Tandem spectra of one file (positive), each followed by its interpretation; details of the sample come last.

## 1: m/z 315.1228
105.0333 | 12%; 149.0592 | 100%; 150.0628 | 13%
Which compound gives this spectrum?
Likely Diethylene glycol dibenzoate, O=C(OCCOCCOC(=O)c1ccccc1)c1ccccc1 (C18H18O5, [M+H]+). Elutes at 5.6 min.
Ranked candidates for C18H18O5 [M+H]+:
  Diethylene glycol dibenzoate, O=C(OCCOCCOC(=O)c1ccccc1)c1ccccc1 0.84
  not listed 0.16
Peak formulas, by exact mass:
  105.0333 = C7H5O+ benzoyl
  149.0592 = C9H9O2+

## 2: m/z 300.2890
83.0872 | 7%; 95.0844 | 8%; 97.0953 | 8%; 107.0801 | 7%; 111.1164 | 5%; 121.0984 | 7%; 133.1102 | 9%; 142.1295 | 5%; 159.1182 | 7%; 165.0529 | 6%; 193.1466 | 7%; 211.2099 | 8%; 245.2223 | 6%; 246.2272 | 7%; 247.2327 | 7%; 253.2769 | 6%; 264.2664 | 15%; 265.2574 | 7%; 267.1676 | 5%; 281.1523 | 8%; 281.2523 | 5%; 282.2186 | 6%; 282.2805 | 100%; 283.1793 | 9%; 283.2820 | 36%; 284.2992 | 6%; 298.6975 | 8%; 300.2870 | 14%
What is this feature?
Likely formula C18H37NO2 ([M+H]+, ion C18H38NO2+). Elutes at 5.6 min.
Peak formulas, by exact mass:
  95.0844 = C7H11+
  111.1164 = C8H15+
  264.2664 = C18H34N+ loss of 2 H2O
  282.2805 = C18H36NO+ loss of H2O
  300.2870 = precursor

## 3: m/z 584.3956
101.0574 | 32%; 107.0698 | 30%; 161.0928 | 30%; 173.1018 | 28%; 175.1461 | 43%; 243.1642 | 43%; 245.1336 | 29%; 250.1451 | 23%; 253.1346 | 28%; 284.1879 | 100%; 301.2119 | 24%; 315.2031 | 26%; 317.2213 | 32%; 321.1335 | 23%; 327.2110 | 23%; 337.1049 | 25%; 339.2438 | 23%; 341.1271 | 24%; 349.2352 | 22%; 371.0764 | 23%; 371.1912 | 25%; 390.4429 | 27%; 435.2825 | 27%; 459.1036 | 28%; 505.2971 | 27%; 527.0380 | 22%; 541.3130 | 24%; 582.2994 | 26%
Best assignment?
Low-mass fragments fit 173.1018 C6H13N4O2+, 107.0698 C4H11O3+. Elutes at 5.6 min.

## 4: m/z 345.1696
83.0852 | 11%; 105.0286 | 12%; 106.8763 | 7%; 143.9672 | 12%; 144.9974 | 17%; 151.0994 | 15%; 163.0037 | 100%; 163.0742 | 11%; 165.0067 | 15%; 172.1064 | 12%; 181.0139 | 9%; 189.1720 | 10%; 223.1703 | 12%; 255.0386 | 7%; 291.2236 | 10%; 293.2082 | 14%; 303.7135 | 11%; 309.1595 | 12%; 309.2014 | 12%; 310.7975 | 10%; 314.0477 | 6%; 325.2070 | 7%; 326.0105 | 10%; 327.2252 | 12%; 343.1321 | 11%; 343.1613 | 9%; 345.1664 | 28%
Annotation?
Best ion formula, uncertain: C15H30NaO5S+. This ion alone may not settle the call. Elutes at 5.7 min.

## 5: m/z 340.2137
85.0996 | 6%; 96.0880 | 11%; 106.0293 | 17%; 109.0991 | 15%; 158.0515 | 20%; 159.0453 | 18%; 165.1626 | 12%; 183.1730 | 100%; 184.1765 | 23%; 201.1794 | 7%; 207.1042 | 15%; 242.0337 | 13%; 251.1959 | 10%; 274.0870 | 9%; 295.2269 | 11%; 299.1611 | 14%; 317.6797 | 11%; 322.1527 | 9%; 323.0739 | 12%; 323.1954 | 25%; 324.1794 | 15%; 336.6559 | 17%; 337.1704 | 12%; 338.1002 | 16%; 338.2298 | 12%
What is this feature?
Best ion formula, uncertain: C15H34NO5S+. Elutes at 5.7 min.

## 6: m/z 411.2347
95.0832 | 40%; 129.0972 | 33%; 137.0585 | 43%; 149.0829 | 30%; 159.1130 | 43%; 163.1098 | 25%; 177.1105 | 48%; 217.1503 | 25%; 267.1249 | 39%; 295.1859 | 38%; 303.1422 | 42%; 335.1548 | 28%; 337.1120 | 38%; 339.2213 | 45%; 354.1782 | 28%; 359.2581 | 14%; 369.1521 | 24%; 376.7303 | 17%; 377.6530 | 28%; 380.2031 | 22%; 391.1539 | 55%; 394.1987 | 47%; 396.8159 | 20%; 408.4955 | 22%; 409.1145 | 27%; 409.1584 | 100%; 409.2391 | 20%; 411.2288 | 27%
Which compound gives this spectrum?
The ion is C20H36NaO7+. This ion alone may not settle the call. Some main peaks are unassigned, so the spectrum may be mixed. Elutes at 5.7 min.

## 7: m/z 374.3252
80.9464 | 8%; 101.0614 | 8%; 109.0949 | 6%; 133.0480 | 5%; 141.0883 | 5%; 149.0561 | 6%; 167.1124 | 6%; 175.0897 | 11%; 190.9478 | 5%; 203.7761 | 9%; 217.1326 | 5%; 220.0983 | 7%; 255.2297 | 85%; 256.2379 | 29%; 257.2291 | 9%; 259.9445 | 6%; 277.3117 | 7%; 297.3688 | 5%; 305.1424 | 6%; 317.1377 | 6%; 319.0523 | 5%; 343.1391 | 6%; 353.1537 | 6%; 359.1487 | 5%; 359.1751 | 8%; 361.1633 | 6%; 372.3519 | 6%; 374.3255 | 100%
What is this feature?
Best ion formula, uncertain: C21H44NO4+. A better scan would help confirm this. Elutes at 5.7 min.
Peak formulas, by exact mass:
  133.0480 = C5H9O4+
  255.2297 = C16H31O2+
  374.3255 = precursor

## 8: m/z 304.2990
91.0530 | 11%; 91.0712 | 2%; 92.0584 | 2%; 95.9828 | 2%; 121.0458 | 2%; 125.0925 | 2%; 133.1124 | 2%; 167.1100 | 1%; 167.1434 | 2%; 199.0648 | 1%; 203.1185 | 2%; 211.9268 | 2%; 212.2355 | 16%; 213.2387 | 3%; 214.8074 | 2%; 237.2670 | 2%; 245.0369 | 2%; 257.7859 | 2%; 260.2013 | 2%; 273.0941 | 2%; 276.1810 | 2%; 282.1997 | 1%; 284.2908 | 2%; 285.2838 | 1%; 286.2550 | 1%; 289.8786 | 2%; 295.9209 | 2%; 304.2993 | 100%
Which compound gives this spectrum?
Tentatively Benzododecinium, CCCCCCCCCCCC[N+](C)(C)Cc1ccccc1 or a related isomer (C21H38N, [M]+). Elutes at 5.9 min.

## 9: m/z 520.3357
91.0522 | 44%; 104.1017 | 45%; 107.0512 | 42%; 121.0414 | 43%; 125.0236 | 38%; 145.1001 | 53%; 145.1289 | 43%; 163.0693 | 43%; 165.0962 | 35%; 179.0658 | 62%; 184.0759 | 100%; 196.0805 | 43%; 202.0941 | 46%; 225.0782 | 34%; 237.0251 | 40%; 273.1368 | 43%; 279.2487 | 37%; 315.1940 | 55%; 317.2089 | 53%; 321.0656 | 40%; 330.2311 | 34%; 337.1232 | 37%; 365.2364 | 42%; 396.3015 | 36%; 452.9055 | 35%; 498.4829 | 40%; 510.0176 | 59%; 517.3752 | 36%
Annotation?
The ion is C26H51NO7P+. A better scan would help confirm this. Some main peaks are unassigned, so the spectrum may be mixed. Elutes at 5.9 min.

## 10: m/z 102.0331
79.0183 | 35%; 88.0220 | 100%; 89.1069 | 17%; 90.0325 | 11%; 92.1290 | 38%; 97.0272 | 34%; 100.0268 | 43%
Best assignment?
Unknown. Elutes at 5.9 min.

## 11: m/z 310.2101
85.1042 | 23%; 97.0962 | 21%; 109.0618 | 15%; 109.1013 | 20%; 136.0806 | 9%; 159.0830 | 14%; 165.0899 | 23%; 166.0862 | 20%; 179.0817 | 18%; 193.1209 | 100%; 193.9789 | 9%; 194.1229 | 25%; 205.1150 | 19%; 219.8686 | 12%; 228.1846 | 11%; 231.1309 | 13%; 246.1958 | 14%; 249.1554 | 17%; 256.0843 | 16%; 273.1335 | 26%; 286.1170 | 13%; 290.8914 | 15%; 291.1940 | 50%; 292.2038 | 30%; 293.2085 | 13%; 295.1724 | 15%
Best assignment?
Best ion formula, uncertain: C18H29O4+. What was isolated is the M+1 isotope of that ion. Elutes at 6.0 min.

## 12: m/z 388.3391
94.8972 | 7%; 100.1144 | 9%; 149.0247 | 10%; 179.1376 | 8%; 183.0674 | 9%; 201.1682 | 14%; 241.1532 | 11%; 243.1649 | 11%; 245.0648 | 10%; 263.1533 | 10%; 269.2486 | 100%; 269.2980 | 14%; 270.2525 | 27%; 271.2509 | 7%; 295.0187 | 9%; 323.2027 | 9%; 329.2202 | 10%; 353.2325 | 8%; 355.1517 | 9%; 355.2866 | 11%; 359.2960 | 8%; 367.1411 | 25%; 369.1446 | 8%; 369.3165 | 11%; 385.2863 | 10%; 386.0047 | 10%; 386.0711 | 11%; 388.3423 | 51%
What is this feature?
Best ion formula, uncertain: C22H46NO4+. A better scan would help confirm this. Elutes at 6.0 min.

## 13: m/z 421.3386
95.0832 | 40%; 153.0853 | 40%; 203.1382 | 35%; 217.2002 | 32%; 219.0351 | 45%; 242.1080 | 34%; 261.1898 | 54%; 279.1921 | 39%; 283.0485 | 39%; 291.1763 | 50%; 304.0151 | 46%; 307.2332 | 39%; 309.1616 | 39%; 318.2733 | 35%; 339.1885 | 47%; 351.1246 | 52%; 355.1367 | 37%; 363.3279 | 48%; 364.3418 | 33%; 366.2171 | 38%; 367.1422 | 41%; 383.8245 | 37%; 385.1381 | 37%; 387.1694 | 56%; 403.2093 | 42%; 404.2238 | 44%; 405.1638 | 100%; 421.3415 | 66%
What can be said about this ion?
Best ion formula, uncertain: C23H46N2NaO3+. A better scan would help confirm this. Some main peaks are unassigned, so the spectrum may be mixed. Elutes at 6.0 min.

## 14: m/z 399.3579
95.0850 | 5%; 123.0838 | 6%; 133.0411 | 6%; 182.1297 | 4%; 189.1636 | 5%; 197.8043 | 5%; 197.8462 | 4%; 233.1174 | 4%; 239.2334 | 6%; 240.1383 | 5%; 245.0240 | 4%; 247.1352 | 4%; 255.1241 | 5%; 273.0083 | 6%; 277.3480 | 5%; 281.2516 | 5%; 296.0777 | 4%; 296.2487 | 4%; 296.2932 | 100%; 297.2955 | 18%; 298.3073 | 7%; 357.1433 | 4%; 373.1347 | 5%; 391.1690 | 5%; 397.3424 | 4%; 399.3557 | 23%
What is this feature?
Likely formula C23H46N2O3 ([M+H]+, ion C23H47N2O3+). Elutes at 6.0 min.
Ranked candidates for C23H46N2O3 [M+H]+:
  pendecamaine, CCCCCCCCCCCCCCCC(=O)NCCC[N+](C)(C)CC(=O)[O-] 0.50
  not listed 0.50
Peak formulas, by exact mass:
  95.0850 = C7H11+
  189.1636 = C14H21+
  296.2932 = C19H38NO+
  399.3557 = precursor

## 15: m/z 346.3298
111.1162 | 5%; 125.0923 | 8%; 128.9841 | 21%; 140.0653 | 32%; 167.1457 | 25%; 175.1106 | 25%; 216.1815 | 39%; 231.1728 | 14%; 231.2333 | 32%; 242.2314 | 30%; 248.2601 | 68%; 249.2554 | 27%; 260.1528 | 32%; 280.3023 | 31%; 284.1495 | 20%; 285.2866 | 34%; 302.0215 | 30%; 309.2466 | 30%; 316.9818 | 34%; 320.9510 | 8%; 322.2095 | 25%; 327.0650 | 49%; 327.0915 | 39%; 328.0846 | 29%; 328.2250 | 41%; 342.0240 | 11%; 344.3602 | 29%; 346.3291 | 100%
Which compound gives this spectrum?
Best ion formula, uncertain: C20H44NO3+. A better scan would help confirm this. Some main peaks are unassigned, so the spectrum may be mixed. Elutes at 6.0 min.

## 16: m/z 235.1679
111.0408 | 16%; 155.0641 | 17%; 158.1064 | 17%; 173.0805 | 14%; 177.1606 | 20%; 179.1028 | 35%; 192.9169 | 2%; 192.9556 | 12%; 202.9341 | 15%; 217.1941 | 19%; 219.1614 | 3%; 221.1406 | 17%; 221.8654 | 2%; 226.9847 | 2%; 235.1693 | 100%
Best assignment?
Best ion formula, uncertain: C15H23O2+. A better scan would help confirm this. Some main peaks are unassigned, so the spectrum may be mixed. Elutes at 6.1 min.

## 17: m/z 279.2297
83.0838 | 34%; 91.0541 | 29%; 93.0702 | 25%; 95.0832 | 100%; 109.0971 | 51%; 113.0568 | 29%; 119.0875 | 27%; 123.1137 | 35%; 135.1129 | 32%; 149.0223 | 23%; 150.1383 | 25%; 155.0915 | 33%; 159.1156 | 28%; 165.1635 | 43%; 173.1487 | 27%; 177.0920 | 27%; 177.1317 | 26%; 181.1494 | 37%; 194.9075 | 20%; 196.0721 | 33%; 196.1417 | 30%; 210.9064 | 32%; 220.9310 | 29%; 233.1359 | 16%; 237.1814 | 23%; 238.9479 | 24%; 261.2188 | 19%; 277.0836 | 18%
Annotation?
The ion is C18H31O2+. A better scan would help confirm this. Some main peaks are unassigned, so the spectrum may be mixed. Elutes at 6.1 min.

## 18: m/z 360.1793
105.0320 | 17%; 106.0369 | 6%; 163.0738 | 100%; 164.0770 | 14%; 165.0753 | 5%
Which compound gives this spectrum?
[M+NH4]+ of C20H22O5; best candidate, uncertain: Di(propylene glycol) dibenzoate, CC(COCC(C)OC(=O)c1ccccc1)OC(=O)c1ccccc1. Elutes at 6.1 min.
Ranked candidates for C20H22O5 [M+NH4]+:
  Di(propylene glycol) dibenzoate, CC(COCC(C)OC(=O)c1ccccc1)OC(=O)c1ccccc1 0.60
  2-(2-benzoyloxypropoxy)propyl benzoate, CC(COC(=O)c1ccccc1)OCC(C)OC(=O)c1ccccc1 0.14
  2-(1-benzoyloxypropan-2-yloxy)propyl benzoate, CC(COC(=O)c1ccccc1)OC(C)COC(=O)c1ccccc1 0.06
  3-(3-benzoyloxypropoxy)propyl benzoate, O=C(OCCCOCCCOC(=O)c1ccccc1)c1ccccc1 0.04
  not listed 0.16
Peak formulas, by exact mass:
  105.0320 = C7H5O+
  163.0738 = C10H11O2+
  165.0753 = C6H13O5+

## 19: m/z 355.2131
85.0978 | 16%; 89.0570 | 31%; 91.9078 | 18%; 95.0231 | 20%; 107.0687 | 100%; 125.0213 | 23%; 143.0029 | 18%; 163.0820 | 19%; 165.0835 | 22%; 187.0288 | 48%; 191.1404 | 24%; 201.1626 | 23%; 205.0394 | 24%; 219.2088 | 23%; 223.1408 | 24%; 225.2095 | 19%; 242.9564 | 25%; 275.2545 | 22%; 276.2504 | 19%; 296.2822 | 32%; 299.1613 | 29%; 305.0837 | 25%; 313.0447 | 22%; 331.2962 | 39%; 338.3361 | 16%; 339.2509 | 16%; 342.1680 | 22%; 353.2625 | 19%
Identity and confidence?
Best ion formula, uncertain: C16H35O6S+. A better scan would help confirm this. Some main peaks are unassigned, so the spectrum may be mixed. Elutes at 6.2 min.

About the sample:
Organism or sample type: Homo sapiens
MS platform: maXis
Run details: material: skin swab, Arm; treatment: personal products resumed; clinical group: healthy; method: C18 positive ESI, maXis Q-TOF; time: week 9
Project: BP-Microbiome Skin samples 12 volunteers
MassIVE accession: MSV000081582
